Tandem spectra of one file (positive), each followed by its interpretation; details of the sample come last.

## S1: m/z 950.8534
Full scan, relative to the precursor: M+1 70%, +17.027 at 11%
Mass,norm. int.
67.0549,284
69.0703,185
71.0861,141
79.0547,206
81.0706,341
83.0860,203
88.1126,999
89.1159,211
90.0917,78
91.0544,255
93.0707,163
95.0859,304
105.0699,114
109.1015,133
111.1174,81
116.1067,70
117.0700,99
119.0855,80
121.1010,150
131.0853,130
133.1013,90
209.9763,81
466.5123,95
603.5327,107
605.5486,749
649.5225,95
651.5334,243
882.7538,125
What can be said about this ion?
Tentative composition C62H112NO5+. Another ion of the same compound would help confirm this. Observed at 16.3 min. Collision energy 40.
Annotated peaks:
  651.5334 C43H71O4+
  133.1013 C10H13+
  131.0853 C10H11+
  121.1010 C9H13+
  119.0855 C9H11+
  117.0700 C9H9+
  116.1067 C6H14NO+
  111.1174 C8H15+
  109.1015 C8H13+
  105.0699 C8H9+
  95.0859 C7H11+
  93.0707 C7H9+
  91.0544 C7H7+
  90.0917 C4H12NO+
  88.1126 C5H14N+
  83.0860 C6H11+
  81.0706 C6H9+
  79.0547 C6H7+
  71.0861 C5H11+
  69.0703 C5H9+
  67.0549 C5H7+

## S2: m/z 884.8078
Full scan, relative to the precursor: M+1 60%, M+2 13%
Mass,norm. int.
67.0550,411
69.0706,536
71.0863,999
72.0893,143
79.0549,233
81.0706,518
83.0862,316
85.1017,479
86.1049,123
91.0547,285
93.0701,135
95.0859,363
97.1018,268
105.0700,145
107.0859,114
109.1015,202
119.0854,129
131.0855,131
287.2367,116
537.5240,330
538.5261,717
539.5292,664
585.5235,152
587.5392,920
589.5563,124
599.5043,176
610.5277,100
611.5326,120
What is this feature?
Tentative composition C57H106NO5+. Another ion of the same compound would help confirm this. Observed at 16.3 min. Collision energy 40.
Annotated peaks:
  611.5326 C40H69NO3+•
  599.5043 C39H67O4+
  589.5563 C39H73O3+
  587.5392 C39H71O3+
  585.5235 C39H69O3+
  537.5240 C35H69O3+
  287.2367 C20H31O+
  131.0855 C10H11+
  119.0854 C9H11+
  109.1015 C8H13+
  107.0859 C8H11+
  105.0700 C8H9+
  97.1018 C7H13+
  95.0859 C7H11+
  93.0701 C7H9+
  91.0547 C7H7+
  85.1017 C6H13+
  83.0862 C6H11+
  81.0706 C6H9+
  79.0549 C6H7+
  71.0863 C5H11+
  69.0706 C5H9+
  67.0550 C5H7+

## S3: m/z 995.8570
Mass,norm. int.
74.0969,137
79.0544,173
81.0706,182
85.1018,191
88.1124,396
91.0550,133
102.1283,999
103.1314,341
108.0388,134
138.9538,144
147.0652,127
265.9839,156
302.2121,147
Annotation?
Small ions: 102.1283 C6H16N+, 91.0550 C7H7+, 88.1124 C5H14N+, 85.1018 C6H13+, 81.0706 C6H9+, 79.0544 C6H7+, 74.0969 C4H12N+. The spectrum may be mixed. Observed at 16.3 min. Collision energy 40.

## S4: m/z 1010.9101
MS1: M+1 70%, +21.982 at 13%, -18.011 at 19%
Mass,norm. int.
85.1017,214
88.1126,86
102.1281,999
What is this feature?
Composition C65H120NO6+; not identified further. A better scan would help confirm this. Observed at 16.3 min. Collision energy 40.
Annotated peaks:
  85.1017 C6H13+

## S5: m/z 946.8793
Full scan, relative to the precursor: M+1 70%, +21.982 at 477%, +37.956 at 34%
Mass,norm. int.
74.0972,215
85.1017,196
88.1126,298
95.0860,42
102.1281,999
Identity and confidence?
Tentative composition C60H116NO6+. Observed at 16.3 min. Collision energy 40.
Annotated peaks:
  95.0860 C7H11+
  85.1017 C6H13+

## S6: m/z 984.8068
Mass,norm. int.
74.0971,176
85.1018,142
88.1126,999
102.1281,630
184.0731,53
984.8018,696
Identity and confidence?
Composition C63H108NaO6+; not identified further. The selected precursor is its M+1 isotope peak. The spectrum may be mixed. Observed at 16.3 min. Collision energy 40.

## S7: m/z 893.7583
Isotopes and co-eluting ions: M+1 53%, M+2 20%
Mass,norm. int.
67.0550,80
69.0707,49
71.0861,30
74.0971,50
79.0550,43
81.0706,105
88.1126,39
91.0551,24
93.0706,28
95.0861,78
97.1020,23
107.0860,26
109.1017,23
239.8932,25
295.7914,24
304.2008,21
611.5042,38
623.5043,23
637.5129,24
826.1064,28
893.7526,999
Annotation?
Small ions: 109.1017 C8H13+, 107.0860 C8H11+, 97.1020 C7H13+, 95.0861 C7H11+, 93.0706 C7H9+, 91.0551 C7H7+, 88.1126 C5H14N+, 81.0706 C6H9+, 79.0550 C6H7+, 74.0971 C4H12N+, 71.0861 C5H11+, 69.0707 C5H9+, 67.0550 C5H7+. Commonly read as 91.0551 (benzyl or tropylium), though other structures fit. Observed at 16.3 min. Collision energy 40.

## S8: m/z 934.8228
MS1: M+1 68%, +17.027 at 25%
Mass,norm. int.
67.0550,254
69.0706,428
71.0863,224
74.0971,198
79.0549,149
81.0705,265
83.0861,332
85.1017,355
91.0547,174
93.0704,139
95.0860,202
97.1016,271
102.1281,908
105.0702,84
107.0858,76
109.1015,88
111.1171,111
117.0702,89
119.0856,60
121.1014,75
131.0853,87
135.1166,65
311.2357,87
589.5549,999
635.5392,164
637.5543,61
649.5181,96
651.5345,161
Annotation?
Tentative composition C61H108NO5+. Observed at 16.3 min. Collision energy 40.
Annotated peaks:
  651.5345 C43H71O4+
  649.5181 C43H69O4+
  637.5543 C43H73O3+
  635.5392 C43H71O3+
  589.5549 C39H73O3+
  135.1166 C10H15+
  131.0853 C10H11+
  121.1014 C9H13+
  119.0856 C9H11+
  117.0702 C9H9+
  111.1171 C8H15+
  109.1015 C8H13+
  107.0858 C8H11+
  105.0702 C8H9+
  97.1016 C7H13+
  95.0860 C7H11+
  93.0704 C7H9+
  91.0547 C7H7+
  85.1017 C6H13+
  83.0861 C6H11+
  81.0705 C6H9+
  79.0549 C6H7+
  71.0863 C5H11+
  69.0706 C5H9+
  67.0550 C5H7+

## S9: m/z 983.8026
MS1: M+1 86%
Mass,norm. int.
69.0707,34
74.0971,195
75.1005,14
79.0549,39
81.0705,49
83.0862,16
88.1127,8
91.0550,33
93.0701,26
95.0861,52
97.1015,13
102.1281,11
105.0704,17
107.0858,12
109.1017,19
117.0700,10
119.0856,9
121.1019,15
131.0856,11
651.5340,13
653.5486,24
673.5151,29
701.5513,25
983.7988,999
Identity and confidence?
Small ions: 131.0856 C10H11+, 121.1019 C9H13+, 117.0700 C9H9+, 109.1017 C8H13+, 107.0858 C8H11+, 105.0704 C8H9+, 102.1281 C6H16N+, 97.1015 C7H13+, 95.0861 C7H11+, 93.0701 C7H9+, 91.0550 C7H7+, 83.0862 C6H11+, 81.0705 C6H9+, 79.0549 C6H7+, 74.0971 C4H12N+, 69.0707 C5H9+. Commonly read as 91.0550 (benzyl or tropylium), though other structures fit. Observed at 16.3 min. Collision energy 40.

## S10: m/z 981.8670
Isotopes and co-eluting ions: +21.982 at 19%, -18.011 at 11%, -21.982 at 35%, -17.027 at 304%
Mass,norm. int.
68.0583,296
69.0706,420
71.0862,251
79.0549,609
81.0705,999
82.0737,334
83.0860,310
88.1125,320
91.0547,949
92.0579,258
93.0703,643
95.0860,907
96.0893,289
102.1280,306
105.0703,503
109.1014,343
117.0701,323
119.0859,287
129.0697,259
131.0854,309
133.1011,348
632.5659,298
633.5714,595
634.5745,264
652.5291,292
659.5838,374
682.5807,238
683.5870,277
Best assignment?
Small ions: 133.1011 C10H13+, 131.0854 C10H11+, 129.0697 C10H9+, 119.0859 C9H11+, 117.0701 C9H9+, 109.1014 C8H13+, 105.0703 C8H9+, 102.1280 C6H16N+, 95.0860 C7H11+, 93.0703 C7H9+, 91.0547 C7H7+, 88.1125 C5H14N+, 83.0860 C6H11+, 81.0705 C6H9+, 79.0549 C6H7+, 71.0862 C5H11+, 69.0706 C5H9+. Commonly read as 91.0547 (benzyl or tropylium), though other structures fit. Observed at 16.3 min. Collision energy 40.

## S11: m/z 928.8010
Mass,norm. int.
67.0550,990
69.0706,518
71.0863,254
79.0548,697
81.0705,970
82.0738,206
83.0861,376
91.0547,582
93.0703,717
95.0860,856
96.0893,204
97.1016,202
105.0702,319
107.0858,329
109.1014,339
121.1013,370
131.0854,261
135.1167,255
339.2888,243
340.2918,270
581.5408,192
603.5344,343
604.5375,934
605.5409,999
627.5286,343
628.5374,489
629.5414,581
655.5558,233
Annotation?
Small ions: 135.1167 C10H15+, 131.0854 C10H11+, 121.1013 C9H13+, 109.1014 C8H13+, 107.0858 C8H11+, 105.0702 C8H9+, 97.1016 C7H13+, 95.0860 C7H11+, 93.0703 C7H9+, 91.0547 C7H7+, 83.0861 C6H11+, 81.0705 C6H9+, 79.0548 C6H7+, 71.0863 C5H11+, 69.0706 C5H9+, 67.0550 C5H7+. Commonly read as 91.0547 (benzyl or tropylium), though other structures fit. The spectrum may be mixed. Observed at 16.3 min. Collision energy 40.

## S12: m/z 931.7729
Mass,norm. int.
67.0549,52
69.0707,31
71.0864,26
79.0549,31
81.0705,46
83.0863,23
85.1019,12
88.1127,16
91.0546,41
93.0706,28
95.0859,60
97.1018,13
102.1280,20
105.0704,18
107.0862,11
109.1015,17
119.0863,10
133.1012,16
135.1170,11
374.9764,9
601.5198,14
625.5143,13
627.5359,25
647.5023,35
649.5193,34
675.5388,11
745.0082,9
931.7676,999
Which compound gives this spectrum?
Small ions: 135.1170 C10H15+, 133.1012 C10H13+, 119.0863 C9H11+, 109.1015 C8H13+, 107.0862 C8H11+, 105.0704 C8H9+, 102.1280 C6H16N+, 97.1018 C7H13+, 95.0859 C7H11+, 93.0706 C7H9+, 91.0546 C7H7+, 88.1127 C5H14N+, 85.1019 C6H13+, 83.0863 C6H11+, 81.0705 C6H9+, 79.0549 C6H7+, 71.0864 C5H11+, 69.0707 C5H9+, 67.0549 C5H7+. Commonly read as 91.0546 (benzyl or tropylium), though other structures fit. The spectrum may be mixed. Observed at 16.3 min. Collision energy 40.

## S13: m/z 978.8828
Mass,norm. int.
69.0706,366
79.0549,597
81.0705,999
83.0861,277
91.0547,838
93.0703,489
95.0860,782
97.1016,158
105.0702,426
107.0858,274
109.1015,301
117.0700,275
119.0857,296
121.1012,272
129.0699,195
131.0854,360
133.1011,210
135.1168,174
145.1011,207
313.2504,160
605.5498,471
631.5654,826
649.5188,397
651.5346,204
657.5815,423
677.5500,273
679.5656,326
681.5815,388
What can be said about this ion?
Tentative composition C64H116NO5+. Another ion of the same compound would help confirm this. The spectrum may be mixed. Observed at 16.3 min. Collision energy 40.
Annotated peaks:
  681.5815 C45H77O4+
  679.5656 C45H75O4+
  657.5815 C43H77O4+
  651.5346 C43H71O4+
  631.5654 C41H75O4+
  605.5498 C39H73O4+
  145.1011 C11H13+
  135.1168 C10H15+
  133.1011 C10H13+
  131.0854 C10H11+
  129.0699 C10H9+
  121.1012 C9H13+
  119.0857 C9H11+
  117.0700 C9H9+
  109.1015 C8H13+
  107.0858 C8H11+
  105.0702 C8H9+
  97.1016 C7H13+
  95.0860 C7H11+
  93.0703 C7H9+
  91.0547 C7H7+
  83.0861 C6H11+
  81.0705 C6H9+
  79.0549 C6H7+
  69.0706 C5H9+

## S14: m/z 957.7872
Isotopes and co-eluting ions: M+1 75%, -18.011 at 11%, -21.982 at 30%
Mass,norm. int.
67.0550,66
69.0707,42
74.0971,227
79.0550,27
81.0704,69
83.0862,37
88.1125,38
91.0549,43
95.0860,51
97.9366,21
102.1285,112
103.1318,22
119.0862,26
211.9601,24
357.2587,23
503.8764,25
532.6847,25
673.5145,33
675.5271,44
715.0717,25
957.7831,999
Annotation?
Small ions: 119.0862 C9H11+, 102.1285 C6H16N+, 95.0860 C7H11+, 91.0549 C7H7+, 88.1125 C5H14N+, 83.0862 C6H11+, 81.0704 C6H9+, 79.0550 C6H7+, 74.0971 C4H12N+, 69.0707 C5H9+, 67.0550 C5H7+. Commonly read as 91.0549 (benzyl or tropylium), though other structures fit. Observed at 16.3 min. Collision energy 40.

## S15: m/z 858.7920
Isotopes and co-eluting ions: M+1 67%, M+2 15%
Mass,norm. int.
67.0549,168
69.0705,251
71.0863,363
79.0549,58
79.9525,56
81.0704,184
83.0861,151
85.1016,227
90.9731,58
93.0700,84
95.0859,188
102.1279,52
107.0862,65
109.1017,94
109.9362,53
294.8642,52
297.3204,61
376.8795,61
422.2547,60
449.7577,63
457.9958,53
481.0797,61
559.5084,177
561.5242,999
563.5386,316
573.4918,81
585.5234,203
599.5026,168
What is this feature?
Tentative composition C55H104NO5+. Observed at 16.3 min. Collision energy 40.
Annotated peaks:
  585.5234 C39H69O3+
  573.4918 C37H65O4+
  563.5386 C37H71O3+
  561.5242 C37H69O3+
  559.5084 C37H67O3+
  109.1017 C8H13+
  107.0862 C8H11+
  95.0859 C7H11+
  93.0700 C7H9+
  85.1016 C6H13+
  83.0861 C6H11+
  81.0704 C6H9+
  79.0549 C6H7+
  71.0863 C5H11+
  69.0705 C5H9+
  67.0549 C5H7+

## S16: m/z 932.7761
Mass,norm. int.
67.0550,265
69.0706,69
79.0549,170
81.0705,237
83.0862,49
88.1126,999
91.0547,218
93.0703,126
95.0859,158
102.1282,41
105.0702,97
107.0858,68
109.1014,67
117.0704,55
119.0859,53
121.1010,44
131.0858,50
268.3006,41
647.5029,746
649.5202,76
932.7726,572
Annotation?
Tentative composition C59H104NaO6+. The selected precursor is its M+1 isotope peak. The spectrum may be mixed. Observed at 16.3 min. Collision energy 40.

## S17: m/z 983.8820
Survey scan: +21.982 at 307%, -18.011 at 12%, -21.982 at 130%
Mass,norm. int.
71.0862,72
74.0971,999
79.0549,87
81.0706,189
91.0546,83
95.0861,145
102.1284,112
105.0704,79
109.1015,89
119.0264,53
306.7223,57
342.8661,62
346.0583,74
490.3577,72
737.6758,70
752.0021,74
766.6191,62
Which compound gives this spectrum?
Composition C63H116NO6+; not identified further. The selected precursor is its M+1 isotope peak. Observed at 16.3 min. Collision energy 40.

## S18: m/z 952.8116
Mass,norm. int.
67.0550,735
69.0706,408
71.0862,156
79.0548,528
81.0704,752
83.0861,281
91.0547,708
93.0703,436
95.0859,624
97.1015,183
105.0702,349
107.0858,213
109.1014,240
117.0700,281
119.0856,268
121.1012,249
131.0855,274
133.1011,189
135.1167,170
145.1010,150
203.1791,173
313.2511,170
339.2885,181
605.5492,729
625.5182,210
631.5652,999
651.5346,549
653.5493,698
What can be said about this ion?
Small ions: 145.1010 C11H13+, 135.1167 C10H15+, 133.1011 C10H13+, 131.0855 C10H11+, 121.1012 C9H13+, 119.0856 C9H11+, 117.0700 C9H9+, 109.1014 C8H13+, 107.0858 C8H11+, 105.0702 C8H9+, 97.1015 C7H13+, 95.0859 C7H11+, 93.0703 C7H9+, 91.0547 C7H7+, 83.0861 C6H11+, 81.0704 C6H9+, 79.0548 C6H7+, 71.0862 C5H11+, 69.0706 C5H9+, 67.0550 C5H7+. Commonly read as 91.0547 (benzyl or tropylium), though other structures fit. The spectrum may be mixed. Observed at 16.3 min. Collision energy 40.

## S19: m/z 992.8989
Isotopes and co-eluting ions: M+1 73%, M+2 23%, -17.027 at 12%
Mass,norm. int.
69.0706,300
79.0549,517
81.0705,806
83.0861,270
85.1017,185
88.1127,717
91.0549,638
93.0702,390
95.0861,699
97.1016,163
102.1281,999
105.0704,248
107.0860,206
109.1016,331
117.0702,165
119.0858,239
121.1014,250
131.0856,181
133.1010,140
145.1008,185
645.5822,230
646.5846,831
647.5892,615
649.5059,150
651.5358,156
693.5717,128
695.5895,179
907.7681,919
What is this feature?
Tentative composition C65H118NO5+. Another ion of the same compound would help confirm this. Observed at 16.3 min. Collision energy 40.
Annotated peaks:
  695.5895 C45H77NO4+•
  693.5717 C45H75NO4+•
  651.5358 C43H71O4+
  647.5892 C41H77NO4+•
  645.5822 C42H77O4+
  145.1008 C11H13+
  133.1010 C10H13+
  131.0856 C10H11+
  121.1014 C9H13+
  119.0858 C9H11+
  117.0702 C9H9+
  109.1016 C8H13+
  107.0860 C8H11+
  105.0704 C8H9+
  102.1281 C6H16N+
  97.1016 C7H13+
  95.0861 C7H11+
  93.0702 C7H9+
  91.0549 C7H7+
  88.1127 C5H14N+
  85.1017 C6H13+
  83.0861 C6H11+
  81.0705 C6H9+
  79.0549 C6H7+
  69.0706 C5H9+

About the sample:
Source: Mus musculus
Mass spectrometer: Thermo Q Exactive Plus Orbitrap
Treatment: transverse aortic constriction
Method: positive ion mode, reversed phase C18
Material: heart
Time: 3 days post-surgery
Genotype: Fgf21 floxed control (wild type)
Sample metadata: surgery: TAC
Data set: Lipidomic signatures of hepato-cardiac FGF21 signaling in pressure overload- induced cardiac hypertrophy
